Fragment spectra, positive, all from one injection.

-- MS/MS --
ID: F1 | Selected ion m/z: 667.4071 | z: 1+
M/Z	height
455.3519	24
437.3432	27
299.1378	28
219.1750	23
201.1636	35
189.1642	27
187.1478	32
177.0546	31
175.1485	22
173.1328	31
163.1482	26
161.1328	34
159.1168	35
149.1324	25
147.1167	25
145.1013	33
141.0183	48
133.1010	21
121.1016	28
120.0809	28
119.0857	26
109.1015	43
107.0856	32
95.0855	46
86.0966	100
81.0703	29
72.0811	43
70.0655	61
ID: By mass alone: 173.1328 C13H17+, 163.1482 C12H19+, 161.1328 C12H17+, 159.1168 C12H15+, 149.1324 C11H17+, 147.1167 C11H15+, 145.1013 C11H13+, 133.1010 C10H13+, 120.0809 C8H10N+, 119.0857 C9H11+, 109.1015 C8H13+, 107.0856 C8H11+, 95.0855 C7H11+, 86.0966 C5H12N+, 81.0703 C6H9+, 72.0811 C4H10N+, 70.0655 C4H8N+. Retention 203 s.

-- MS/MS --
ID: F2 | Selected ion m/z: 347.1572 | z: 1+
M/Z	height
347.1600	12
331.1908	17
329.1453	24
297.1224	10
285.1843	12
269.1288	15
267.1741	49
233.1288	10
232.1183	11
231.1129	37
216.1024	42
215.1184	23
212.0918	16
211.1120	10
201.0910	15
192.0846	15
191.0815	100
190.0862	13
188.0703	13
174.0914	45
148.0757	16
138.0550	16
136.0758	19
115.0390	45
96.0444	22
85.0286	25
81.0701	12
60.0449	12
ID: By mass alone: 115.0390 C5H7O3+, 85.0286 C4H5O2+, 81.0701 C6H9+, 60.0449 C2H6NO+. Retention 205 s.

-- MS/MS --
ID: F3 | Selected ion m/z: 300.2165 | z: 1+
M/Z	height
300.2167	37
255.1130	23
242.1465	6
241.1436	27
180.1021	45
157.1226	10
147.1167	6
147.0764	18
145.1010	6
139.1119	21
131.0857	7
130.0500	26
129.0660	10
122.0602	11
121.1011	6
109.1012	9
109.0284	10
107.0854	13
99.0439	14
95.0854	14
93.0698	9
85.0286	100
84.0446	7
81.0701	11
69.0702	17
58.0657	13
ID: A weak lead: CAR 9:1, C16H29NO4, [M+H]+. Estimated probability 0.56. Retention 202 s.
Annotated peaks: 58.0657 = C3H8N+; 69.0702 = C5H9+; 81.0701 = C6H9+; 84.0446 = C4H6NO+; 85.0286 = C4H5O2+; 93.0698 = C7H9+; 95.0854 = C7H11+; 99.0439 = C5H7O2+; 107.0854 = C8H11+; 109.0284 = C6H5O2+; 109.1012 = C8H13+; 122.0602 = C7H8NO+; 130.0500 = C5H8NO3+; 131.0857 = C10H11+; 139.1119 = C9H15O+; 145.1010 = C11H13+; 147.1167 = C11H15+; 157.1226 = C9H17O2+; 241.1436 = C13H21O4+ (loss of C3H9N); 300.2167 = precursor

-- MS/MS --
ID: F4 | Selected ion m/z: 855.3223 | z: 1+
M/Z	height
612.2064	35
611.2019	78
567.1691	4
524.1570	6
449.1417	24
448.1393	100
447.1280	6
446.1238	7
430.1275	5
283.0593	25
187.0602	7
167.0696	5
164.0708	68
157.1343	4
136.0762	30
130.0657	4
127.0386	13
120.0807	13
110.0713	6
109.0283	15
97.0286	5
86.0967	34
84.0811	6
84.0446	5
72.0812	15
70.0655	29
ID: By mass alone: 136.0762 C8H10NO+, 120.0807 C8H10N+, 86.0967 C5H12N+, 84.0811 C5H10N+, 84.0446 C4H6NO+, 72.0812 C4H10N+, 70.0655 C4H8N+. Retention 210 s.

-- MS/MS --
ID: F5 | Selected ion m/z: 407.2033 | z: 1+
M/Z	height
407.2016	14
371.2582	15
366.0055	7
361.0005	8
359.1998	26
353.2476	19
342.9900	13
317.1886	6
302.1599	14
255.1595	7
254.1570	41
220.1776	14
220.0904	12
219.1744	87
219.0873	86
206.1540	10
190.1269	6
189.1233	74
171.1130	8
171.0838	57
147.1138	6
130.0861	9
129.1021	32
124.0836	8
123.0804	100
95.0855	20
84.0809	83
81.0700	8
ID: Ion C18H35N2O4S2+, likely [M+H]+ of C18H34N2O4S2; structure open. Likely class: Carboxylic acids and derivatives. Estimated probability 0.89. Retention 214 s.
Ranked candidates for C18H34N2O4S2 [M+H]+: 12% CSCCC(CCCCC(=O)NCCCCC(NC(C)=O)C(=O)O)SC (in silico); 88% not listed
Annotated peaks: 81.0700 = C6H9+; 84.0809 = C5H10N+; 95.0855 = C7H11+; 123.0804 = C8H11O+; 129.1021 = C6H13N2O+; 130.0861 = C6H12NO2+; 147.1138 = C6H15N2O2+; 171.0838 = C9H15OS+; 171.1130 = C8H15N2O2+; 189.1233 = C8H17N2O3+; 206.1540 = C13H20NO+; 219.0873 = C10H19OS2+; 219.1744 = C15H23O+; 254.1570 = C14H24NOS+; 302.1599 = C15H28NOS2+; 317.1886 = C15H29N2O3S+ (loss of C3H6OS); 359.1998 = C17H31N2O4S+ (loss of CH4S); 407.2016 = precursor

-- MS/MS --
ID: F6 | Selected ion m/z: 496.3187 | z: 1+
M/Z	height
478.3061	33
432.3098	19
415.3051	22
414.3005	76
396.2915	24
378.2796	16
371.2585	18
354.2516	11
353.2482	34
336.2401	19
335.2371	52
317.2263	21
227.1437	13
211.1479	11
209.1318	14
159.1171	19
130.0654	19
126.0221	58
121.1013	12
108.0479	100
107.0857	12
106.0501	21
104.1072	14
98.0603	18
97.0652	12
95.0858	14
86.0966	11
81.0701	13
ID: By mass alone: 159.1171 C12H15+, 130.0654 C9H8N+, 107.0857 C8H11+, 106.0501 C3H8NO3+, 104.1072 C5H14NO+, 98.0603 C5H8NO+, 97.0652 C6H9O+, 95.0858 C7H11+, 86.0966 C5H12N+, 81.0701 C6H9+. Formula candidates: C26H46N3O4S+ (score 0.18, explains 90%). Retention 208 s.

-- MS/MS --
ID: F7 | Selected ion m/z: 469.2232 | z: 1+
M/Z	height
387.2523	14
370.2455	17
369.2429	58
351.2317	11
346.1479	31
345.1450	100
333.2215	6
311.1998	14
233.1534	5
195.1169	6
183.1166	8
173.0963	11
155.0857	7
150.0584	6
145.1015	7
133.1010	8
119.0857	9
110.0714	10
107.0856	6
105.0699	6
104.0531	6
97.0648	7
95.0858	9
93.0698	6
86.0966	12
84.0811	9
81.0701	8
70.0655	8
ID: By mass alone: 155.0857 C12H11+, 145.1015 C11H13+, 133.1010 C10H13+, 119.0857 C9H11+, 107.0856 C8H11+, 105.0699 C8H9+, 95.0858 C7H11+, 93.0698 C7H9+, 86.0966 C5H12N+, 84.0811 C5H10N+, 81.0701 C6H9+, 70.0655 C4H8N+. Retention 202 s.

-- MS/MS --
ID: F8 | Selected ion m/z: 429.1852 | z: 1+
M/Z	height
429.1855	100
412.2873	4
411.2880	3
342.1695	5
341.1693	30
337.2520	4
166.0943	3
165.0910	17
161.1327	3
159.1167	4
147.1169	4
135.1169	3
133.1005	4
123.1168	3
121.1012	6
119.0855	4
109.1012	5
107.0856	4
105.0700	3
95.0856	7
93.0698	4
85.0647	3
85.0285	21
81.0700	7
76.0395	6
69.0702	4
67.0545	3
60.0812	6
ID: Ion C18H34N2NaO4S2+, likely [M+Na]+ of C18H34N2O4S2; structure open. Likely class: Carboxylic acids and derivatives. This ion alone may not settle the call. Estimated probability 0.86. Retention 215 s.
Annotated peaks: 60.0812 = C3H10N+; 67.0545 = C5H7+; 69.0702 = C5H9+; 76.0395 = C2H6NO2+; 81.0700 = C6H9+; 85.0285 = C4H5O2+; 85.0647 = C5H9O+; 93.0698 = C7H9+; 95.0856 = C7H11+; 105.0700 = C8H9+; 107.0856 = C8H11+; 109.1012 = C8H13+; 119.0855 = C9H11+; 123.1168 = C9H15+; 133.1005 = C10H13+; 135.1169 = C10H15+; 147.1169 = C11H15+; 159.1167 = C12H15+; 161.1327 = C12H17+; 165.0910 = C10H13O2+; 341.1693 = C15H30N2NaOS2+ (loss of C3H4O3); 342.1695 = C15H29NNaO4S+ (loss of C3H5NS); 429.1855 = precursor

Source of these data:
Species: Mus musculus
Acquired on: Q Exactive
Study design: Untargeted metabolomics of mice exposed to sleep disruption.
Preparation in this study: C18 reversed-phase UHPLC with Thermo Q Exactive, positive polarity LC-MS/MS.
Strain: C57BL/6N
Treatment: sleep disruption (group not specified)
Method: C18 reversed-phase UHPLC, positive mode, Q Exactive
Study: ONR MouseStudy
Accession: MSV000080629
